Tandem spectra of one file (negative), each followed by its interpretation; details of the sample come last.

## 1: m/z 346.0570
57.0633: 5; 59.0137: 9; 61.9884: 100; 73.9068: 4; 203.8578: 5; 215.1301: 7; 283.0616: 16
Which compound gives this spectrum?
Tentative composition C16H12NO8-. Energy setting: 27.5.
Peak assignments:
- 59.0137 C2H3O2-

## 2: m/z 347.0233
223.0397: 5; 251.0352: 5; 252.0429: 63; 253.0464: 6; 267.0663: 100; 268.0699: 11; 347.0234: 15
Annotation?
[M-H]- of C16H12O7S; best candidate, uncertain: Formononetin 7-sulfate, COc1ccc(-c2coc3cc(OS(=O)(=O)O)ccc3c2=O)cc1. Class: Isoflavonoids. Energy setting: 27.5.
Peak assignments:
- 347.0234 precursor
- 267.0663 C16H11O4- (SO3 lost)
- 252.0429 C15H8O4-•
Possible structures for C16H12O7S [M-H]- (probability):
- Formononetin 7-sulfate, COc1ccc(-c2coc3cc(OS(=O)(=O)O)ccc3c2=O)cc1: 60%
- other: 40%

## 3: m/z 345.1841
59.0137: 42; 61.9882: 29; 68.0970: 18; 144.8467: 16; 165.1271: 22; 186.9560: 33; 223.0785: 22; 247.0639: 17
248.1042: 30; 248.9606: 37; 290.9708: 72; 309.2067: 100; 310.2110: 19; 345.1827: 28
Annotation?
Tentative composition C18H30ClO4-. Much of the strong signal is not assigned to this ion. Energy setting: 27.5.

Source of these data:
Source given for the study: Amorpha fruticosa
Instrument: Q Exactive
Dataset: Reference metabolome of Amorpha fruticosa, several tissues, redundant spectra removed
